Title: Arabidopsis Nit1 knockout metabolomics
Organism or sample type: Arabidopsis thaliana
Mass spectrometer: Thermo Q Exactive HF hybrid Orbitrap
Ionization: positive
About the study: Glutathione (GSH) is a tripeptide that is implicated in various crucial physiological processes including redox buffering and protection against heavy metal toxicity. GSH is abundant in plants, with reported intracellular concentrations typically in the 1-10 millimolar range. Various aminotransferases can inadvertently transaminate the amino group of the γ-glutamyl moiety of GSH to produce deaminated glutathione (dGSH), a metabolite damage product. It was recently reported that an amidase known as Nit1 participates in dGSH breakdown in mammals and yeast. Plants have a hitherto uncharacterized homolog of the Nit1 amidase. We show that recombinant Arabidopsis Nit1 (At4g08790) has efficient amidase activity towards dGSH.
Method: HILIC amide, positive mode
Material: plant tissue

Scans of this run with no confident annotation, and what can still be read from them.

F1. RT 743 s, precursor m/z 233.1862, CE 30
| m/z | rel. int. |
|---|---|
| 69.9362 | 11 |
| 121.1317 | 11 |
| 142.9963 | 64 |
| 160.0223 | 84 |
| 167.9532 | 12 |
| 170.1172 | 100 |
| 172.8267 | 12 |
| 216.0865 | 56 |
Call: Tentative composition C11H25N2O3+. Much of the strong signal is not assigned to this ion. The spectrum may be mixed.

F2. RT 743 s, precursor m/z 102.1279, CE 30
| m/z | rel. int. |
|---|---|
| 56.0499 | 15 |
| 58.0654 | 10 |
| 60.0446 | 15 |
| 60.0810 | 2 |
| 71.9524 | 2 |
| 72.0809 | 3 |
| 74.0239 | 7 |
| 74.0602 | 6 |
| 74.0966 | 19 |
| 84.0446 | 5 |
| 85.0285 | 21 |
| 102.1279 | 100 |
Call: Ion formula C6H16N+; adduct and structure open. The spectrum may be mixed.

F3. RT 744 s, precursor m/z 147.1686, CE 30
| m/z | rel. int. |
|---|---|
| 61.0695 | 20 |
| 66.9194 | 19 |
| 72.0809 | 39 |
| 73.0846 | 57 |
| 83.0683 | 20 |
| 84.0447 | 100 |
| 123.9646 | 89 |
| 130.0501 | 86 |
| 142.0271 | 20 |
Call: Ion formula C7H20N3+; adduct and structure open. The selected precursor is its M+1 isotope peak. The spectrum may be mixed.

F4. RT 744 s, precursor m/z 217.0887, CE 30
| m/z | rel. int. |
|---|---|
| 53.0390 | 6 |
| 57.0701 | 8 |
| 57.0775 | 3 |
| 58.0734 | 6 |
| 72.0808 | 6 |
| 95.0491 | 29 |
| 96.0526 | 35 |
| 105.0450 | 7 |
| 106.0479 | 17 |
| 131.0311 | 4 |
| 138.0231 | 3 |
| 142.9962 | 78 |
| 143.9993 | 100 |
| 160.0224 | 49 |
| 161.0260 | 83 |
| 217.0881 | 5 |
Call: Likely magnesium adduct ion: MgC4H16N3O4Na+. Confidence 0.55.

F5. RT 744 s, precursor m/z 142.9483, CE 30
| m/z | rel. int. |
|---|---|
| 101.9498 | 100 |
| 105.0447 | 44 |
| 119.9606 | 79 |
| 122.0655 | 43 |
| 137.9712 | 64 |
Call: Reads as inorganic or metal-containing ion. Confidence 0.80. The spectrum may be mixed.

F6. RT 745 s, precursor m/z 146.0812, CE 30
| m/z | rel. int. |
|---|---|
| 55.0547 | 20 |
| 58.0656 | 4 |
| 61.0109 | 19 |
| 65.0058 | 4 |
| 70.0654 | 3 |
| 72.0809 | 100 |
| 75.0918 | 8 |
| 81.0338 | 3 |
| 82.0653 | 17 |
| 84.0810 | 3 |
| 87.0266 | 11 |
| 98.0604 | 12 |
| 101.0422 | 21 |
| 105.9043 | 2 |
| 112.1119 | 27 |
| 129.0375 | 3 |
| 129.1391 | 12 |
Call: Likely formula C6H11NO3 ([M+H]+, ion C6H12NO3+). Likely class: Carboxylic acids and derivatives. Confidence 0.87. The spectrum may be mixed.
Possible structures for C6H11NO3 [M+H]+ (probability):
- 2-formamido-3-methylbutanoic acid, CC(C)C(NC=O)C(=O)O 7%
- 3-amino-4-methyl-2-oxopentanoic acid, CC(C)C(N)C(=O)C(=O)O 5%
- N-Isobutyrylglycine, CC(C)C(=O)NCC(=O)O 4%
- other 84%
Annotated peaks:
- 98.0604 C5H8NO+ loss of CH4O2
- 82.0653 C5H8N+ loss of CH2O2 + H2O
- 72.0809 C4H10N+ loss of C2H2O3
- 55.0547 C4H7+ loss of C2H5NO3

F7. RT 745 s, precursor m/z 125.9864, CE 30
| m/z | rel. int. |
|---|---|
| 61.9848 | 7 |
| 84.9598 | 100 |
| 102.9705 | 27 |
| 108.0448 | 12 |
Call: Likely calcium adduct ion: CaC3H4NO2+. Confidence 0.65.

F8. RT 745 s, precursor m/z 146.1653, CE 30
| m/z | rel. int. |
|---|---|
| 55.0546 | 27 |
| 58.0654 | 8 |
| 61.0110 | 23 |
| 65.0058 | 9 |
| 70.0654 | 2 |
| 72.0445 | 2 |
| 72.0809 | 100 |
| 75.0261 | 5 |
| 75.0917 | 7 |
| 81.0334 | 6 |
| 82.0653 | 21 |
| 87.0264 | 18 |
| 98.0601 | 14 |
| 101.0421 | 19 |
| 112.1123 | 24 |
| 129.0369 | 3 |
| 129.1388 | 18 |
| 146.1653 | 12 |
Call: [M+H]+ of C7H19N3; best candidate, uncertain: spermidine, NCCCCNCCCN. Likely class: Organonitrogen compounds. Confidence 0.62. The spectrum may be mixed.
Possible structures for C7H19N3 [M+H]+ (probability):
- spermidine, NCCCCNCCCN 62%
- other 38%
Annotated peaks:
- 146.1653 C7H20N3+ (precursor)
- 129.1388 C7H17N2+ loss of NH3
- 75.0917 C3H11N2+ loss of C4H9N
- 72.0809 C4H10N+ loss of C3H10N2
- 58.0654 C3H8N+ loss of C4H12N2
- 55.0546 C4H7+ loss of C3H13N3

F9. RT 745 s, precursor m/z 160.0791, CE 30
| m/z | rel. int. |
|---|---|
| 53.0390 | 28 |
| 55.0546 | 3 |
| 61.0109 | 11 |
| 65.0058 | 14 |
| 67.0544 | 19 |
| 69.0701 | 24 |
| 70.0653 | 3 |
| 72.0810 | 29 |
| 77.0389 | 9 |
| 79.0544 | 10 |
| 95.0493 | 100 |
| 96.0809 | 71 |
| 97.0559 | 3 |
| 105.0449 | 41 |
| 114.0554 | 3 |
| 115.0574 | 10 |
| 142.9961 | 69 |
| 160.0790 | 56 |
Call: [M+H]+ of C7H13NOS; best candidate, uncertain: 6-methylsulfinylhexanenitrile, C[S+]([O-])CCCCCC#N. Confidence 0.52.
Possible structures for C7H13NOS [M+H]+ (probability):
- 6-methylsulfinylhexanenitrile, C[S+]([O-])CCCCCC#N 52%
- 6-(methylthio)hexanenitrile oxide, CSCCCCCC#[N+][O-] 7%
- other 41%
Annotated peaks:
- 160.0790 C7H14NOS+ (precursor)
- 115.0574 C6H11S+ loss of CH3NO
- 96.0809 C6H10N+ loss of CH4OS
- 95.0493 C6H7O+ loss of CH7NS
- 79.0544 C6H7+ loss of CH7NOS
- 77.0389 C6H5+ loss of CH9NOS
- 72.0810 C4H10N+ loss of C3H4OS
- 69.0701 C5H9+ loss of C2H5NOS
- 67.0544 C5H7+ loss of C2H7NOS
- 65.0058 CH5OS+ loss of C6H9N
- 61.0109 C2H5S+ loss of C5H9NO
- 53.0390 C4H5+

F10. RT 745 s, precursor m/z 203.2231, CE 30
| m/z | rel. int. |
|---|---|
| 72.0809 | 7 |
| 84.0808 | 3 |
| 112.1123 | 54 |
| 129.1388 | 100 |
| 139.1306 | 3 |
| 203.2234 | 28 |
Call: [M+H]+ of C10H26N4; best candidate, uncertain: Spermine, NCCCNCCCCNCCCN. Confidence 0.67.
Possible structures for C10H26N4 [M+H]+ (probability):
- Spermine, NCCCNCCCCNCCCN 67%
- other 33%
Annotated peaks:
- 203.2234 C10H27N4+ (precursor)
- 129.1388 C7H17N2+ loss of C3H10N2
- 72.0809 C4H10N+

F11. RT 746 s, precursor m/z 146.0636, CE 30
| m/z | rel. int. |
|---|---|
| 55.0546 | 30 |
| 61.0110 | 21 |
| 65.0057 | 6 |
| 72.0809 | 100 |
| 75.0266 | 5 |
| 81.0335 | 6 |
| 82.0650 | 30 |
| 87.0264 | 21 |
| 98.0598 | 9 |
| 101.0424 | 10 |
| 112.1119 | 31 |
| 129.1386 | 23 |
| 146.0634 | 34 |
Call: Likely formula C6H11NOS ([M+H]+, ion C6H12NOS+). Likely class: Sulfoxides. Confidence 0.82. The spectrum may be mixed.
Possible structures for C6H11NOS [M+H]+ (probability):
- 5-methylsulfinylpentyl nitrile, C[S+]([O-])CCCCC#N 54%
- other 46%
Annotated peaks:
- 146.0634 C6H12NOS+ (precursor)
- 101.0424 C5H9S+ loss of CH3NO
- 98.0598 C5H8NO+ loss of CH4S
- 87.0264 C4H7S+ loss of C2H5NO
- 82.0650 C5H8N+ loss of CH4OS
- 81.0335 C5H5O+ loss of CH7NS
- 75.0266 C3H7S+ loss of C3H5NO
- 72.0809 C4H10N+ loss of C2H2OS
- 65.0057 CH5OS+ loss of C5H7N
- 61.0110 C2H5S+ loss of C4H7NO
- 55.0546 C4H7+ loss of C2H5NOS

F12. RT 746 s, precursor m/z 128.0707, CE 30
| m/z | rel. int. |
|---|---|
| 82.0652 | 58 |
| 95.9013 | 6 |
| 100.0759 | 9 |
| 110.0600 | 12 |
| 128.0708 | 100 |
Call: Likely formula C6H9NO2 ([M+H]+, ion C6H10NO2+). Confidence 0.80.
Annotated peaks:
- 128.0708 C6H10NO2+ (precursor)
- 110.0600 C6H8NO+ loss of H2O
- 100.0759 C5H10NO+ loss of CO
- 82.0652 C5H8N+ loss of CH2O2

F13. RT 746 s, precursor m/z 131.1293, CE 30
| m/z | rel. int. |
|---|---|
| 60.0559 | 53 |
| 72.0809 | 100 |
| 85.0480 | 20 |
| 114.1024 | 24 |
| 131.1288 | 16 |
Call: [M+H]+ of C5H14N4; probably Agmatine, N=C(N)NCCCCN or a near isomer. Likely class: Organonitrogen compounds. Confidence 0.86.
Possible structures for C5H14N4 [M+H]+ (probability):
- Agmatine, N=C(N)NCCCCN 47%
- other 53%
Annotated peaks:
- 131.1288 C5H15N4+ (precursor)
- 114.1024 C5H12N3+ loss of NH3
- 72.0809 C4H10N+ loss of CH5N3

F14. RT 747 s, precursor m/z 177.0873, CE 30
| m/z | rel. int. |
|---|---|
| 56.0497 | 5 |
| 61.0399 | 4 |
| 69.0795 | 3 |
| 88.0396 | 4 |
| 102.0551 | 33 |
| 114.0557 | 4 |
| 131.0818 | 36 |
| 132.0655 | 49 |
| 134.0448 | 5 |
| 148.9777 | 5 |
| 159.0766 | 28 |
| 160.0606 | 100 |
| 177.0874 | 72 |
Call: Likely 2-[2-aminoethyl(carboxymethyl)amino]acetic acid, NCCN(CC(=O)O)CC(=O)O (C6H12N2O4, [M+H]+). Likely class: Carboxylic acids and derivatives. Confidence 0.71.
Possible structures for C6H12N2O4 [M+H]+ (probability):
- 2-[2-aminoethyl(carboxymethyl)amino]acetic acid, NCCN(CC(=O)O)CC(=O)O 71%
- Ethylenediaminediacetic acid, O=C(O)CNCCNCC(=O)O 4%
- other 25%
Annotated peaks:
- 177.0874 C6H13N2O4+ (precursor)
- 160.0606 C6H10NO4+ loss of NH3
- 159.0766 C6H11N2O3+ loss of H2O
- 134.0448 C4H8NO4+ loss of C2H5N
- 132.0655 C5H10NO3+ loss of CH3NO
- 131.0818 C5H11N2O2+ loss of CH2O2
- 114.0557 C5H8NO2+ loss of CH5NO2
- 102.0551 C4H8NO2+ loss of C2H5NO2
- 56.0497 C3H6N+

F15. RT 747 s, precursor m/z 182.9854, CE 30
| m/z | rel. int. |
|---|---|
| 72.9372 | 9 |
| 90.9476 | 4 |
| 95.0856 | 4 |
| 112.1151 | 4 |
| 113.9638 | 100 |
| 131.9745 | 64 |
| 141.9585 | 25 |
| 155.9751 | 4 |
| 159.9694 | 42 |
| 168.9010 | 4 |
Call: Reads as inorganic or metal-containing ion. Confidence 0.80.

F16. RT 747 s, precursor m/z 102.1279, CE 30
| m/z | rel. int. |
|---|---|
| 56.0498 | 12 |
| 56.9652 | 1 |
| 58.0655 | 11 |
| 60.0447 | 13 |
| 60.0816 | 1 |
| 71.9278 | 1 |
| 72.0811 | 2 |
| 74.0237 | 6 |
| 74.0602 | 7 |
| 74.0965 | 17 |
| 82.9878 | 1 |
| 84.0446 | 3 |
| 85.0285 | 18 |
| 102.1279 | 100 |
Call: Ion formula C6H16N+; adduct and structure open. The spectrum may be mixed.

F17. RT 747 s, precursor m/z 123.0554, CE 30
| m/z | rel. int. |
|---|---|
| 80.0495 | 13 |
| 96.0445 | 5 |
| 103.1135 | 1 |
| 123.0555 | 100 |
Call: [M+H]+ of C6H6N2O; a weak lead is Nicotinamide, NC(=O)c1cccnc1 or something close to it. Confidence 0.52.
Possible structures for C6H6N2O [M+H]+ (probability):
- Nicotinamide, NC(=O)c1cccnc1 48%
- Isonicotinamide, NC(=O)c1ccncc1 20%
- other 32%
Annotated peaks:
- 123.0555 C6H7N2O+ (precursor)
- 96.0445 C5H6NO+ loss of HCN
- 80.0495 C5H6N+ loss of HNCO

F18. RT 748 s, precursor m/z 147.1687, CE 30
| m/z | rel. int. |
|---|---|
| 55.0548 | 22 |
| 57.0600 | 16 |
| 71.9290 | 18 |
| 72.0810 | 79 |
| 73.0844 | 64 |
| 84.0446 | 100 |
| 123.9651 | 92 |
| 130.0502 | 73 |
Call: Ion formula C7H20N3+; adduct and structure open. The selected precursor is its M+1 isotope peak. The spectrum may be mixed.

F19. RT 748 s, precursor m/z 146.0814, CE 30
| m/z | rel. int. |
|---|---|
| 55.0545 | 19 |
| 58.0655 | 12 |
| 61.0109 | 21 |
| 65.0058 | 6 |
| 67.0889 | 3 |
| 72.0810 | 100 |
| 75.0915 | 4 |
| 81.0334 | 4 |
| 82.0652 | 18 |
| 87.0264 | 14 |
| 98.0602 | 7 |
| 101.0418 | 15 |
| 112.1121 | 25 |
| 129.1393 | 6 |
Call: Likely formula C6H11NO3 ([M+H]+, ion C6H12NO3+). Likely class: Carboxylic acids and derivatives. Confidence 0.87. The spectrum may be mixed.
Possible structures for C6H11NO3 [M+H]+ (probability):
- 2-formamido-3-methylbutanoic acid, CC(C)C(NC=O)C(=O)O 7%
- 3-amino-4-methyl-2-oxopentanoic acid, CC(C)C(N)C(=O)C(=O)O 5%
- N-Isobutyrylglycine, CC(C)C(=O)NCC(=O)O 4%
- other 84%
Annotated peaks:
- 98.0602 C5H8NO+ loss of CH4O2
- 82.0652 C5H8N+ loss of CH2O2 + H2O
- 81.0334 C5H5O+ loss of CH7NO2
- 72.0810 C4H10N+ loss of C2H2O3
- 58.0655 C3H8N+ loss of C3H4O3
- 55.0545 C4H7+ loss of C2H5NO3

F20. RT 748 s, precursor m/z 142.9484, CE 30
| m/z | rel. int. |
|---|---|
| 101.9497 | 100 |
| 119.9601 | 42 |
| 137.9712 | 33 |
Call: Reads as inorganic or metal-containing ion. Confidence 0.80. The spectrum may be mixed.

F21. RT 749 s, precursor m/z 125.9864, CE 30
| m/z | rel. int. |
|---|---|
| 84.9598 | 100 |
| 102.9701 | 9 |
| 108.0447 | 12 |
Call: Likely calcium adduct ion: CaC3H4NO2+. Confidence 0.65.

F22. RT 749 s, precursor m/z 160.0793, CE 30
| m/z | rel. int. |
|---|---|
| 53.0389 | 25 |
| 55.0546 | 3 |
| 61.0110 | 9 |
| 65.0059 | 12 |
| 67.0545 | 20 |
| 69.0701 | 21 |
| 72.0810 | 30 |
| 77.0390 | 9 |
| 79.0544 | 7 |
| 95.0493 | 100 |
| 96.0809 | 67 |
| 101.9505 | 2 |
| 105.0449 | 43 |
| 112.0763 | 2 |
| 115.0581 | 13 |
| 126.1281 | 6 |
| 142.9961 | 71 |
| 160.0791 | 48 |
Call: [M+H]+ of C7H13NOS; best candidate, uncertain: 6-methylsulfinylhexanenitrile, C[S+]([O-])CCCCCC#N. Confidence 0.51.
Possible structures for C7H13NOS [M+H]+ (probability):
- 6-methylsulfinylhexanenitrile, C[S+]([O-])CCCCCC#N 51%
- 6-(methylthio)hexanenitrile oxide, CSCCCCCC#[N+][O-] 7%
- other 42%
Annotated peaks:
- 160.0791 C7H14NOS+ (precursor)
- 115.0581 C6H11S+ loss of CH3NO
- 96.0809 C6H10N+ loss of CH4OS
- 95.0493 C6H7O+ loss of CH7NS
- 79.0544 C6H7+ loss of CH7NOS
- 77.0390 C6H5+ loss of CH9NOS
- 72.0810 C4H10N+ loss of C3H4OS
- 69.0701 C5H9+ loss of C2H5NOS
- 67.0545 C5H7+ loss of C2H7NOS
- 65.0059 CH5OS+ loss of C6H9N
- 61.0110 C2H5S+ loss of C5H9NO
- 53.0389 C4H5+

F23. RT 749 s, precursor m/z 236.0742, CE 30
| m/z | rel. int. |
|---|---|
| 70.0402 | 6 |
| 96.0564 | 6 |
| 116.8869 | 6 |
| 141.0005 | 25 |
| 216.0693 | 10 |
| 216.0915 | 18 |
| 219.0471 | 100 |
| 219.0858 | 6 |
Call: [M+NH4]+ of C12H10O2S; probably Diphenylsulfone, O=S(=O)(c1ccccc1)c1ccccc1 or a near isomer. Confidence 0.80.
Possible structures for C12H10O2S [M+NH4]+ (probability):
- Diphenylsulfone, O=S(=O)(c1ccccc1)c1ccccc1 49%
- other 51%
Annotated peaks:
- 219.0471 C12H11O2S+ loss of NH3
- 141.0005 C6H5O2S+ loss of C6H9N

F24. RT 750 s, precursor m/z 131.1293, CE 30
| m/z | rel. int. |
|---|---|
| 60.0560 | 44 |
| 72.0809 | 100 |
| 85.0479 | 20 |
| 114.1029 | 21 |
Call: [M+H]+ of C5H14N4; best candidate, uncertain: Agmatine, N=C(N)NCCCCN. Likely class: Organonitrogen compounds. Confidence 0.69.
Possible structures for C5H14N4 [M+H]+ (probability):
- Agmatine, N=C(N)NCCCCN 69%
- other 31%
Annotated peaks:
- 114.1029 C5H12N3+ loss of NH3
- 72.0809 C4H10N+ loss of CH5N3

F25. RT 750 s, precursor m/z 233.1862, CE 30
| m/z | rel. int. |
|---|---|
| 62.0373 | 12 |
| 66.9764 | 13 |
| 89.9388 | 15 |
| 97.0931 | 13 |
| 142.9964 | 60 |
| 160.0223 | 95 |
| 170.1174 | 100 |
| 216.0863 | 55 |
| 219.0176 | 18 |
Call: Tentative composition C11H25N2O3+. Much of the strong signal is not assigned to this ion.
